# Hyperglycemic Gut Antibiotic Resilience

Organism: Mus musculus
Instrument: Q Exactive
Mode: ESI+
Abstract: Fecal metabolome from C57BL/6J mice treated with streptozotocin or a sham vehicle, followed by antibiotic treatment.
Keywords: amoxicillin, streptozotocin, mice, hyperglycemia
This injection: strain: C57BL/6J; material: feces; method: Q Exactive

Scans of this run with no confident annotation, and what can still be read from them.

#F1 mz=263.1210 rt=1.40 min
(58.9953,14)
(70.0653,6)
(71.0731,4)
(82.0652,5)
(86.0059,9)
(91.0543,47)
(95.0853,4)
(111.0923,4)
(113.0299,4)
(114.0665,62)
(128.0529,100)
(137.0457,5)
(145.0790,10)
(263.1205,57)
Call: C14H19N2OS+; most likely C14H18N2OS as [M+H]+. No structure assigned. A better scan would help confirm this.

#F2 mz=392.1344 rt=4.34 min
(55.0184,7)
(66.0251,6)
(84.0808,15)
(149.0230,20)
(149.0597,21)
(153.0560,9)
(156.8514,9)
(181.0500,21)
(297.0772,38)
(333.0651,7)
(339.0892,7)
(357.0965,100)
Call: Precursor loses H2O + NH3 to 357.0965. Fragments: 357.0965 C19H17O7+, 181.0500 C9H9O4+, 149.0597 C9H9O2+, 149.0230 C8H5O3+. Tentative composition C19H22NO8+.

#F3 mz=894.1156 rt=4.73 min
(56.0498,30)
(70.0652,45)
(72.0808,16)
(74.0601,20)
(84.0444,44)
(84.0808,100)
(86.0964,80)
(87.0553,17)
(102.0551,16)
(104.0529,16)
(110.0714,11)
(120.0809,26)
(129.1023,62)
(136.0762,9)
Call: By mass alone: 129.1023 C6H13N2O+, 86.0964 C5H12N+, 84.0808 C5H10N+. Commonly read as 86.0964 (leucine or isoleucine immonium), 84.0808 (lysine or pipecolate immonium), though other structures fit.

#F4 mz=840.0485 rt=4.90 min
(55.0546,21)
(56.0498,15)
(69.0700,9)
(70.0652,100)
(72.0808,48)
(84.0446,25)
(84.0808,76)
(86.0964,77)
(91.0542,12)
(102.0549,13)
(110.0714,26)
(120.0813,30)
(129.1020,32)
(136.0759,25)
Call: By mass alone: 86.0964 C5H12N+, 84.0808 C5H10N+, 70.0652 C4H8N+. Commonly read as 86.0964 (leucine or isoleucine immonium), 84.0808 (lysine or pipecolate immonium), 70.0652 (proline immonium), though other structures fit.

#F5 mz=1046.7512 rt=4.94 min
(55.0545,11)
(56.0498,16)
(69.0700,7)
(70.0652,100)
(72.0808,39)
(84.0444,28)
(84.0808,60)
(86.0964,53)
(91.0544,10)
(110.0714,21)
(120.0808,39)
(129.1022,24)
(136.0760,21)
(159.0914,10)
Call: By mass alone: 86.0964 C5H12N+, 84.0808 C5H10N+, 70.0652 C4H8N+. Commonly read as 86.0964 (leucine or isoleucine immonium), 84.0808 (lysine or pipecolate immonium), 70.0652 (proline immonium), though other structures fit.

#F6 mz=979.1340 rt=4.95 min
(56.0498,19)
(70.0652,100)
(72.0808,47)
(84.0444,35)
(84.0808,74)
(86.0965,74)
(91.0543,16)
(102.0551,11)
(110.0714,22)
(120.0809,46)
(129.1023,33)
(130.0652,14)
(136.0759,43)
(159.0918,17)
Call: By mass alone: 86.0965 C5H12N+, 84.0808 C5H10N+, 70.0652 C4H8N+. Commonly read as 86.0965 (leucine or isoleucine immonium), 84.0808 (lysine or pipecolate immonium), 70.0652 (proline immonium), though other structures fit.

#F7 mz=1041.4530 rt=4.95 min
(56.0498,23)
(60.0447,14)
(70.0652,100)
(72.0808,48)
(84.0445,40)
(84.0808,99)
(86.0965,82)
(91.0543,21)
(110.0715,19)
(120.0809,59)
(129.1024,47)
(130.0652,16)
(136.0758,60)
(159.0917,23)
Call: By mass alone: 86.0965 C5H12N+, 84.0808 C5H10N+, 70.0652 C4H8N+. Commonly read as 86.0965 (leucine or isoleucine immonium), 84.0808 (lysine or pipecolate immonium), 70.0652 (proline immonium), though other structures fit.

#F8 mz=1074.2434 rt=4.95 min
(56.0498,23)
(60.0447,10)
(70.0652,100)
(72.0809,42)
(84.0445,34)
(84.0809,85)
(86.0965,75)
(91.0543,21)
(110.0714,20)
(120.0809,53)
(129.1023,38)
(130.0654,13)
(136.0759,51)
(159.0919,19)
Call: By mass alone: 86.0965 C5H12N+, 84.0809 C5H10N+, 70.0652 C4H8N+. Commonly read as 86.0965 (leucine or isoleucine immonium), 84.0809 (lysine or pipecolate immonium), 70.0652 (proline immonium), though other structures fit.

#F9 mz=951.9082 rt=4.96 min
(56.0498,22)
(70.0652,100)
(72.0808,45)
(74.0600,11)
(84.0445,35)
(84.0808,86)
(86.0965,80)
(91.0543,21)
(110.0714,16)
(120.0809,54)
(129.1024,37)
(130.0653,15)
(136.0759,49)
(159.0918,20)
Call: By mass alone: 86.0965 C5H12N+, 84.0808 C5H10N+, 70.0652 C4H8N+. Commonly read as 86.0965 (leucine or isoleucine immonium), 84.0808 (lysine or pipecolate immonium), 70.0652 (proline immonium), though other structures fit.

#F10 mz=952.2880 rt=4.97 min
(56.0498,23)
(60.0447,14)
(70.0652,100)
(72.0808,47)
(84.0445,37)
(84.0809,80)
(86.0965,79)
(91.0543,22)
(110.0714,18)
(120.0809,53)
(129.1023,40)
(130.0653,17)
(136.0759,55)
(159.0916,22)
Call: By mass alone: 86.0965 C5H12N+, 84.0809 C5H10N+, 70.0652 C4H8N+. Commonly read as 86.0965 (leucine or isoleucine immonium), 84.0809 (lysine or pipecolate immonium), 70.0652 (proline immonium), though other structures fit.

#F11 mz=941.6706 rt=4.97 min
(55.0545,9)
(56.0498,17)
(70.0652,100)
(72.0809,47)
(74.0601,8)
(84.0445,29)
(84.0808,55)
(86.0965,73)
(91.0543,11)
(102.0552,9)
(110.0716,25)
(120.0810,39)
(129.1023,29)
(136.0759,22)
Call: By mass alone: 86.0965 C5H12N+, 84.0808 C5H10N+, 70.0652 C4H8N+. Commonly read as 86.0965 (leucine or isoleucine immonium), 84.0808 (lysine or pipecolate immonium), 70.0652 (proline immonium), though other structures fit.

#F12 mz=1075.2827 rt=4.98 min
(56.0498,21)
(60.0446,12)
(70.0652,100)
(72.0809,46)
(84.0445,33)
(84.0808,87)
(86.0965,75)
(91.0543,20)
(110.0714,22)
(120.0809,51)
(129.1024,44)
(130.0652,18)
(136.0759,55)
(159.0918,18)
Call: By mass alone: 86.0965 C5H12N+, 84.0808 C5H10N+, 70.0652 C4H8N+. Commonly read as 86.0965 (leucine or isoleucine immonium), 84.0808 (lysine or pipecolate immonium), 70.0652 (proline immonium), though other structures fit.

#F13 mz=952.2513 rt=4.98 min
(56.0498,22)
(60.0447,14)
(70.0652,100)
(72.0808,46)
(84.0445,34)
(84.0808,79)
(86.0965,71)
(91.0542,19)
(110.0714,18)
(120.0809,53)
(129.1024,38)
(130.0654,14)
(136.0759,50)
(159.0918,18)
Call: By mass alone: 86.0965 C5H12N+, 84.0808 C5H10N+, 70.0652 C4H8N+. Commonly read as 86.0965 (leucine or isoleucine immonium), 84.0808 (lysine or pipecolate immonium), 70.0652 (proline immonium), though other structures fit.

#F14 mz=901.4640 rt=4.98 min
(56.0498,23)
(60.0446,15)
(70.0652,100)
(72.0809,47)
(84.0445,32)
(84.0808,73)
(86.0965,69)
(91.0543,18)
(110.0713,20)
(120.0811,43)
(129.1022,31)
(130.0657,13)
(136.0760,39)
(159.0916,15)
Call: By mass alone: 86.0965 C5H12N+, 84.0808 C5H10N+, 70.0652 C4H8N+. Commonly read as 86.0965 (leucine or isoleucine immonium), 84.0808 (lysine or pipecolate immonium), 70.0652 (proline immonium), though other structures fit.

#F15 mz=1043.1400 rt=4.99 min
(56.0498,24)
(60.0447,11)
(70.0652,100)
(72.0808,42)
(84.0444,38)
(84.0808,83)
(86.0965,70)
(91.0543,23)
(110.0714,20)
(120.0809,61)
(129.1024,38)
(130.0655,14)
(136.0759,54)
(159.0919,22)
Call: By mass alone: 86.0965 C5H12N+, 84.0808 C5H10N+, 70.0652 C4H8N+. Commonly read as 86.0965 (leucine or isoleucine immonium), 84.0808 (lysine or pipecolate immonium), 70.0652 (proline immonium), though other structures fit.

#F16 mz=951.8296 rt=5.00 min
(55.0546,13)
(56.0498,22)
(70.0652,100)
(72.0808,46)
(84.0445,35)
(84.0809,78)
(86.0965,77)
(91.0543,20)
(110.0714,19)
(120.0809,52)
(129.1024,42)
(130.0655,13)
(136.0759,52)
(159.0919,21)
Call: By mass alone: 86.0965 C5H12N+, 84.0809 C5H10N+, 70.0652 C4H8N+. Commonly read as 86.0965 (leucine or isoleucine immonium), 84.0809 (lysine or pipecolate immonium), 70.0652 (proline immonium), though other structures fit.

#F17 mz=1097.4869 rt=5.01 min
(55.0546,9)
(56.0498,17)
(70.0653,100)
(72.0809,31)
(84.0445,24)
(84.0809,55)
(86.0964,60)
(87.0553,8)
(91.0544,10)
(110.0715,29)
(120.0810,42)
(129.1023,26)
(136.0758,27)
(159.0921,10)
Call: By mass alone: 86.0964 C5H12N+, 84.0809 C5H10N+, 70.0653 C4H8N+. Commonly read as 86.0964 (leucine or isoleucine immonium), 84.0809 (lysine or pipecolate immonium), 70.0653 (proline immonium), though other structures fit.

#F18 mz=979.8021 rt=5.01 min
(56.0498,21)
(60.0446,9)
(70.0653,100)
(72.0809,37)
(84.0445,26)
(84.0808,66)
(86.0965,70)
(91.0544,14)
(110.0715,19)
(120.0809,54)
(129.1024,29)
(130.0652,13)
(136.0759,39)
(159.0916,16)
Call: By mass alone: 86.0965 C5H12N+, 84.0808 C5H10N+, 70.0653 C4H8N+. Commonly read as 86.0965 (leucine or isoleucine immonium), 84.0808 (lysine or pipecolate immonium), 70.0653 (proline immonium), though other structures fit.

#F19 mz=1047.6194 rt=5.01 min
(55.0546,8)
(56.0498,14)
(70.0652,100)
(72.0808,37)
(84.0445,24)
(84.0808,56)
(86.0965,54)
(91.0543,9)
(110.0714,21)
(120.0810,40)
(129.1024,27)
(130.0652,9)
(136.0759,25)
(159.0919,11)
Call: By mass alone: 86.0965 C5H12N+, 84.0808 C5H10N+, 70.0652 C4H8N+. Commonly read as 86.0965 (leucine or isoleucine immonium), 84.0808 (lysine or pipecolate immonium), 70.0652 (proline immonium), though other structures fit.

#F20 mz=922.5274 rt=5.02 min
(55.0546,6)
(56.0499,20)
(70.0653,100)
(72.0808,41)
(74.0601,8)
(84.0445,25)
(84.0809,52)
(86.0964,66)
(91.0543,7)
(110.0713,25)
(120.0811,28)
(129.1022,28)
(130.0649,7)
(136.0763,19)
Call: By mass alone: 86.0964 C5H12N+, 84.0809 C5H10N+, 70.0653 C4H8N+. Commonly read as 86.0964 (leucine or isoleucine immonium), 84.0809 (lysine or pipecolate immonium), 70.0653 (proline immonium), though other structures fit.

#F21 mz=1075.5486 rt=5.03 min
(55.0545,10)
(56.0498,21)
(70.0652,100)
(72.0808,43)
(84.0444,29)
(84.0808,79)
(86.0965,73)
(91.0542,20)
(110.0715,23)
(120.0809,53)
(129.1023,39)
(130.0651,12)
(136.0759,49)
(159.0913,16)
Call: By mass alone: 86.0965 C5H12N+, 84.0808 C5H10N+, 70.0652 C4H8N+. Commonly read as 86.0965 (leucine or isoleucine immonium), 84.0808 (lysine or pipecolate immonium), 70.0652 (proline immonium), though other structures fit.

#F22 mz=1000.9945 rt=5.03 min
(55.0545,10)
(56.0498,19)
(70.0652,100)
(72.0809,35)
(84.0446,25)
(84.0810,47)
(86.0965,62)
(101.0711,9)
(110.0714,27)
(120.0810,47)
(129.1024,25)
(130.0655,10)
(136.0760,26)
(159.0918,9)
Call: By mass alone: 120.0810 C8H10N+, 86.0965 C5H12N+, 70.0652 C4H8N+. Commonly read as 120.0810 (phenylalanine immonium), 86.0965 (leucine or isoleucine immonium), 70.0652 (proline immonium), though other structures fit.

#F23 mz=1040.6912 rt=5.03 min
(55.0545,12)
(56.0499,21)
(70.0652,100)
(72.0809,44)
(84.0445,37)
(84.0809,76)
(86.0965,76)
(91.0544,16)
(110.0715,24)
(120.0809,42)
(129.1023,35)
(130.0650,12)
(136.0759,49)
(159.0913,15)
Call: By mass alone: 86.0965 C5H12N+, 84.0809 C5H10N+, 70.0652 C4H8N+. Commonly read as 86.0965 (leucine or isoleucine immonium), 84.0809 (lysine or pipecolate immonium), 70.0652 (proline immonium), though other structures fit.

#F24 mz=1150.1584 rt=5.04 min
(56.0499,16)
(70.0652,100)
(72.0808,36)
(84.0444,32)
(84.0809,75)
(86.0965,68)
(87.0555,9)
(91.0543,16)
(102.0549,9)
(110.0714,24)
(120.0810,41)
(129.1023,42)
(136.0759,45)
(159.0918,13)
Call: By mass alone: 86.0965 C5H12N+, 84.0809 C5H10N+, 70.0652 C4H8N+. Commonly read as 86.0965 (leucine or isoleucine immonium), 84.0809 (lysine or pipecolate immonium), 70.0652 (proline immonium), though other structures fit.

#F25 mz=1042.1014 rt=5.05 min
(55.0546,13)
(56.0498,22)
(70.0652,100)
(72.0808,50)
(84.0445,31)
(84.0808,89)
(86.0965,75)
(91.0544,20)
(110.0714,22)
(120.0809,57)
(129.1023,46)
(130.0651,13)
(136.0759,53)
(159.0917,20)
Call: By mass alone: 86.0965 C5H12N+, 84.0808 C5H10N+, 70.0652 C4H8N+. Commonly read as 86.0965 (leucine or isoleucine immonium), 84.0808 (lysine or pipecolate immonium), 70.0652 (proline immonium), though other structures fit.

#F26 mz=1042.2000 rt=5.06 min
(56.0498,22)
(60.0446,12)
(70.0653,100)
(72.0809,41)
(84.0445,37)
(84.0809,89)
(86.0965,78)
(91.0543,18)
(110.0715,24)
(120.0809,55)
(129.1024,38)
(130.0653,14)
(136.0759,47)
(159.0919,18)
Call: By mass alone: 86.0965 C5H12N+, 84.0809 C5H10N+, 70.0653 C4H8N+. Commonly read as 86.0965 (leucine or isoleucine immonium), 84.0809 (lysine or pipecolate immonium), 70.0653 (proline immonium), though other structures fit.

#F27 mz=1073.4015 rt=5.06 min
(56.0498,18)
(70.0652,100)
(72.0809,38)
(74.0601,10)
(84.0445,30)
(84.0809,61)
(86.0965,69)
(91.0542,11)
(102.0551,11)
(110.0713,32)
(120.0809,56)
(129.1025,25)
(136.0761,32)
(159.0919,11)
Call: By mass alone: 86.0965 C5H12N+, 84.0809 C5H10N+, 70.0652 C4H8N+. Commonly read as 86.0965 (leucine or isoleucine immonium), 84.0809 (lysine or pipecolate immonium), 70.0652 (proline immonium), though other structures fit.

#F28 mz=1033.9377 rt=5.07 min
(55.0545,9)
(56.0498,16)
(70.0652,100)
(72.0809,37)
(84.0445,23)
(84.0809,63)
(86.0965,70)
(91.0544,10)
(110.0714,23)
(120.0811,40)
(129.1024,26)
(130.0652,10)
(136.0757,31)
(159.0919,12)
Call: By mass alone: 86.0965 C5H12N+, 84.0809 C5H10N+, 70.0652 C4H8N+. Commonly read as 86.0965 (leucine or isoleucine immonium), 84.0809 (lysine or pipecolate immonium), 70.0652 (proline immonium), though other structures fit.

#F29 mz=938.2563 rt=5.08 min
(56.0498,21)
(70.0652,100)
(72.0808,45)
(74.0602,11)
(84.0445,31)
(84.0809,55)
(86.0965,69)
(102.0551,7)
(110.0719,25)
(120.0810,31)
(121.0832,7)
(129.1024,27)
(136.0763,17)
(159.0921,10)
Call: By mass alone: 86.0965 C5H12N+, 84.0809 C5H10N+, 70.0652 C4H8N+. Commonly read as 86.0965 (leucine or isoleucine immonium), 84.0809 (lysine or pipecolate immonium), 70.0652 (proline immonium), though other structures fit.
